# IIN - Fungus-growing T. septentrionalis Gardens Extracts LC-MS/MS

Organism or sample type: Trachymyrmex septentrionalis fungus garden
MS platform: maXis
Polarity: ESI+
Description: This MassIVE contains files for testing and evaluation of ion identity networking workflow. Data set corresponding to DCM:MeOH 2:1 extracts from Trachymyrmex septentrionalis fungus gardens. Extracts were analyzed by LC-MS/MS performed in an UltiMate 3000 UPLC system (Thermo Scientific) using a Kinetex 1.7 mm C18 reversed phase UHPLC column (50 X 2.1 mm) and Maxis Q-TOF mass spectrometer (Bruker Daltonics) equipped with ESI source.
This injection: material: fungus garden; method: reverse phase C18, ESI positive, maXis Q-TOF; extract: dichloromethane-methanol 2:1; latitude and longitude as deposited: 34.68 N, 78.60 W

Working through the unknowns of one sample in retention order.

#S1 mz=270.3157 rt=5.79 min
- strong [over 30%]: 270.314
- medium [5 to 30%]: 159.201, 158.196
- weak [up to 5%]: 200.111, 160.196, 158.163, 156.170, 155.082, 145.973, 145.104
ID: Best ion formula, uncertain: C18H40N+.

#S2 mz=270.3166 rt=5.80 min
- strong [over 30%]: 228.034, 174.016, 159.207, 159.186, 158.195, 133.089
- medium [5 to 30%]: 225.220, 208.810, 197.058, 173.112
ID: The ion is C18H40N+. This scan alone may not settle the call.

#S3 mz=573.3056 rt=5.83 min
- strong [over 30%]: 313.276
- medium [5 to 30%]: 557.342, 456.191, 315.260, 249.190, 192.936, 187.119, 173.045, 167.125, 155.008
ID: Best ion formula, uncertain: C25H50O12P+. This scan alone may not settle the call.

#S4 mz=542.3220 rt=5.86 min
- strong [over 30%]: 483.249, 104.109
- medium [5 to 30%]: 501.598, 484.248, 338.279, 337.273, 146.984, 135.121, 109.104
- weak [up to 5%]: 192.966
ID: Best ion formula, uncertain: C26H50NNaO7P+. Class: Glycerophospholipids.
Fragment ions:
  146.984: C4H4O4P+
  483.249: C23H41NaO7P+ (loss of C3H9N)

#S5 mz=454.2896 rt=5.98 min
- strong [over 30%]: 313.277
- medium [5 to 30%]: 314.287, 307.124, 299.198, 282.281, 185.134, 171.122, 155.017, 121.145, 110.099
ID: The ion is C21H45NO7P+. This scan alone may not settle the call. Some main peaks are unassigned, so the spectrum may be mixed.

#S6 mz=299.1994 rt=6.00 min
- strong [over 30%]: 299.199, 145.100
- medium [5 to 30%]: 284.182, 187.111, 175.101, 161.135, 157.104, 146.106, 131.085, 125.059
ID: Best ion formula, uncertain: C20H27O2+.
Fragment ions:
  125.059: C7H9O2+ (loss of C13H18)
  131.085: C10H11+ (loss of C10H16O2)
  145.100: C11H13+ (loss of C9H14O2)
  187.111: C13H15O+ (loss of C7H12O)
  299.199: C20H27O2+ (precursor)

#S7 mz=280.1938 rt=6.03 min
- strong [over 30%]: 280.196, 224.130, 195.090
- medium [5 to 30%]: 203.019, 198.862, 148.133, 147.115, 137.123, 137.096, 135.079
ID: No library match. No formula scored well. Fragments with one fitting formula: 148.133 C7H18NO2+.

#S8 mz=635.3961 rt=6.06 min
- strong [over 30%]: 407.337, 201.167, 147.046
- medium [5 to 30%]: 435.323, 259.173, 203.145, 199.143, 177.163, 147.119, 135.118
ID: Best ion formula, uncertain: C39H55O7+. This scan alone may not settle the call. Some main peaks are unassigned, so the spectrum may be mixed.

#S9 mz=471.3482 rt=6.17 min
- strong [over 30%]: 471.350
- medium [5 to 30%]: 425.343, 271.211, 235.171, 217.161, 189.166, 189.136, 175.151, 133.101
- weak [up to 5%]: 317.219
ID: The ion is C30H47O4+.

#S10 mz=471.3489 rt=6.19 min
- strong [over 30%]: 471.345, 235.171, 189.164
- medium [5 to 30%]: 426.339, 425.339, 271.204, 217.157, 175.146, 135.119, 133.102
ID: [M+H]+ of C30H46O4; best candidate, uncertain: enoxolone, CC1(C(=O)O)CCC2(C)CCC3(C)C(=CC(=O)C4C5(C)CCC(O)C(C)(C)C5CCC43C)C2C1.
Possible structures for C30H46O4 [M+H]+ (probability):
  enoxolone, CC1(C(=O)O)CCC2(C)CCC3(C)C(=CC(=O)C4C5(C)CCC(O)C(C)(C)C5CCC43C)C2C1 0.57
  Obtusilin, CC1CCC2(C(=O)O)CCC3(C)C(=CC(=O)C4C5(C)CCC(O)C(C)(C)C5CCC43C)C2C1C 0.07
  CC1(C)CCC2(C(=O)O)CCC3(C)C(=CC(=O)C4C5(C)CCC(O)C(C)(C)C5CCC43C)C2C1 0.05
  something else 0.31
Fragment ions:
  133.102: C10H13+
  175.146: C13H19+
  189.164: C14H21+
  217.157: C15H21O+
  235.171: C15H23O2+
  271.204: C19H27O+
  425.339: C29H45O2+ (loss of CH2O2)
  471.345: C30H47O4+ (precursor)

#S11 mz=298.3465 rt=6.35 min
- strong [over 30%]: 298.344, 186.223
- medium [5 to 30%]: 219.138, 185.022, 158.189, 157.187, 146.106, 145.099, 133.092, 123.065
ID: Best ion formula, uncertain: C20H44N+.

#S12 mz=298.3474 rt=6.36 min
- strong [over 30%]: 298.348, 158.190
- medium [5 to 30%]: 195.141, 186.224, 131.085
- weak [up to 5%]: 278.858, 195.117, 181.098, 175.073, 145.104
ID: Best ion formula, uncertain: C20H44N+. This scan alone may not settle the call.

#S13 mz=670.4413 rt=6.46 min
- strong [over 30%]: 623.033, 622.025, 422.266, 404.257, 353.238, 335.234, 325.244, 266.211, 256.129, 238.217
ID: Likely formula C33H59N5O9 ([M+H]+, ion C33H60N5O9+). This scan alone may not settle the call.
Possible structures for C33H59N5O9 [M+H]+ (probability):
  Stephensiolide I, CCCCCCCCCCCC(=O)NC1C(=O)NC(CO)C(=O)NC(CO)C(=O)NC(C(C)C)C(=O)NC(C(C)CC)C(=O)OC1C 0.27
  something else 0.73
Fragment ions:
  238.217: C15H28NO+
  256.129: C11H18N3O4+
  266.211: C16H28NO2+
  325.244: C13H33N4O5+
  353.238: C14H33N4O6+
  404.257: C22H34N3O4+
  422.266: C22H36N3O5+

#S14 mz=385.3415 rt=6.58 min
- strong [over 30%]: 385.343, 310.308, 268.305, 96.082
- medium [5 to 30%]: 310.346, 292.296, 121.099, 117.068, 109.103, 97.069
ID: Best ion formula, uncertain: C22H45N2O3+. This scan alone may not settle the call. Some main peaks are unassigned, so the spectrum may be mixed.

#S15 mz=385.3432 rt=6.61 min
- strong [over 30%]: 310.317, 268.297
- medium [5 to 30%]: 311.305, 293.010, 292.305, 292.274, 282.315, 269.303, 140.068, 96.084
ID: Best ion formula, uncertain: C22H45N2O3+. This scan alone may not settle the call.

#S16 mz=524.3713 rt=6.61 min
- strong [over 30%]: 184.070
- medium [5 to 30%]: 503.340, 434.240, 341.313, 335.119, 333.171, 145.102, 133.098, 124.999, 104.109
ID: The ion is C26H55NO7P+.

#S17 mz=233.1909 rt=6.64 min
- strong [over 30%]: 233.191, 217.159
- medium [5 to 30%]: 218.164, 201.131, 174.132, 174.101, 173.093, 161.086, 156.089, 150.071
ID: The ion is C16H25O+. This scan alone may not settle the call.

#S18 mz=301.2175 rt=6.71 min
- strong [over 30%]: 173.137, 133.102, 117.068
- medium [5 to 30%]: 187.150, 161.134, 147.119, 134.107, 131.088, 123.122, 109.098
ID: The ion is C20H29O2+. Some main peaks are unassigned, so the spectrum may be mixed.

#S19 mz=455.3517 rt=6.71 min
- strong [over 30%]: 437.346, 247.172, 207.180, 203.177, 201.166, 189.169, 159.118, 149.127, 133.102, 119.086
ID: The ion is C30H47O3+. This scan alone may not settle the call. Some main peaks are unassigned, so the spectrum may be mixed.

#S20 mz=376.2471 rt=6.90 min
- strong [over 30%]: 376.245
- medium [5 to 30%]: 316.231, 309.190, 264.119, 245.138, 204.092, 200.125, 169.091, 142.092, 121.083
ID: Best ion formula, uncertain: C20H35NNaO4+. This scan alone may not settle the call.

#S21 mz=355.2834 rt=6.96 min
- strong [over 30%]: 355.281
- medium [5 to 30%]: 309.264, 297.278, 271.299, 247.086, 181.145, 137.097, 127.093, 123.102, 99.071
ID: Best ion formula, uncertain: C21H39O4+. Some main peaks are unassigned, so the spectrum may be mixed.

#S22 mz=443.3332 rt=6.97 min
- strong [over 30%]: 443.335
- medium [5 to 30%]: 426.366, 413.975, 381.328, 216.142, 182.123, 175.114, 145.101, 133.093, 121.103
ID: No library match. No formula scored well. Fragments with one fitting formula: 145.101 C11H13+.

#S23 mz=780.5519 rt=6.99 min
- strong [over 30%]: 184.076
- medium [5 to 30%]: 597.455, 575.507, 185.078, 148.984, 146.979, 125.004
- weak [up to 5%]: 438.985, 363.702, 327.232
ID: Likely formula C44H78NO8P ([M+H]+, ion C44H79NO8P+). Class: Glycerophospholipids.
Fragment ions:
  184.076: C12H10NO+

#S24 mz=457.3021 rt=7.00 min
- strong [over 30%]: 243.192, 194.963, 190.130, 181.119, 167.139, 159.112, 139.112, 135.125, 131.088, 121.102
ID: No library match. No formula scored well. Fragments with one fitting formula: 139.112 C9H15O+, 121.102 C9H13+.

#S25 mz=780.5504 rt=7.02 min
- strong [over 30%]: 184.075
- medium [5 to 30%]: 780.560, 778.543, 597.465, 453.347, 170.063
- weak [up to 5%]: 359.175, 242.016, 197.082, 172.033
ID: Probably PC 36:5, C44H78NO8P, as [M+H]+.
Fragment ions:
  184.075: C12H10NO+
  197.082: C10H13O4+
  359.175: C21H28O3P+
  453.347: C27H50O3P+
  780.560: C44H79NO8P+ (precursor)

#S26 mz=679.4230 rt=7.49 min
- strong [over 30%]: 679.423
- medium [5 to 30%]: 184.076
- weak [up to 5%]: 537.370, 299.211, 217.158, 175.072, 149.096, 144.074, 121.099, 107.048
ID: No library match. No formula scored well.

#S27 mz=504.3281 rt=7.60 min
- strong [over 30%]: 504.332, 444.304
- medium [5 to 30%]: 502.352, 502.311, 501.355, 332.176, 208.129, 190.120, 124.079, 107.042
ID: The ion is C27H47NNaO6+. This scan alone may not settle the call.

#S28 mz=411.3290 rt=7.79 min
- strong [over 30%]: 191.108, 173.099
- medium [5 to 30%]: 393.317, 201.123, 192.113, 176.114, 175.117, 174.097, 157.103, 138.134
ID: The ion is C28H43O2+. This scan alone may not settle the call. Some main peaks are unassigned, so the spectrum may be mixed.

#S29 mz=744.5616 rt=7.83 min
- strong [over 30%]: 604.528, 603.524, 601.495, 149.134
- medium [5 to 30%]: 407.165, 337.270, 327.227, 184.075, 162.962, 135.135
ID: Best ion formula, uncertain: C41H78NO10+. This scan alone may not settle the call.

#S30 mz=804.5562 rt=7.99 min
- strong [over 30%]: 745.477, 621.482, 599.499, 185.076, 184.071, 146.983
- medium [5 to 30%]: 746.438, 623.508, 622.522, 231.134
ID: Best ion formula, uncertain: C46H79NO8P+.

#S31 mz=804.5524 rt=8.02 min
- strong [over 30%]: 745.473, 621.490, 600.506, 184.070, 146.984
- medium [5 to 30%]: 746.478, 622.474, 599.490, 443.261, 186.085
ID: Best ion formula, uncertain: C46H79NO8P+. Class: Glycerophospholipids.
Fragment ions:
  146.984: C4H4O4P+
  600.506: C35H71NO4P+

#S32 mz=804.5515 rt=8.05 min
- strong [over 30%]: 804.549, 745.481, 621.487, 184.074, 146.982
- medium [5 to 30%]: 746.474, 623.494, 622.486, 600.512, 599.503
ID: Tentatively the lipid PC 36:4 (C44H80NO8P, [M+Na]+).
Fragment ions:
  146.982: C2H5NaO4P+
  745.481: C41H71NaO8P+ (loss of C3H9N)
  746.474: C40H70NNaO8P+ (loss of C4H10)
  804.549: C44H80NNaO8P+ (precursor)

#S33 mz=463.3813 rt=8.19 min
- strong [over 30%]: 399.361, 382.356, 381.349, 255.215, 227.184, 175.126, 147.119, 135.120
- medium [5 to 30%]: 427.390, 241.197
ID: Best ion formula, uncertain: C29H51O4+. This scan alone may not settle the call. Some main peaks are unassigned, so the spectrum may be mixed.

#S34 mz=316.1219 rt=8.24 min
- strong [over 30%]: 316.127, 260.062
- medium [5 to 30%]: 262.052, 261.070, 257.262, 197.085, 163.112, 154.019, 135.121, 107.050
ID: The ion is C17H19ClN3O+. This scan alone may not settle the call. Some main peaks are unassigned, so the spectrum may be mixed.
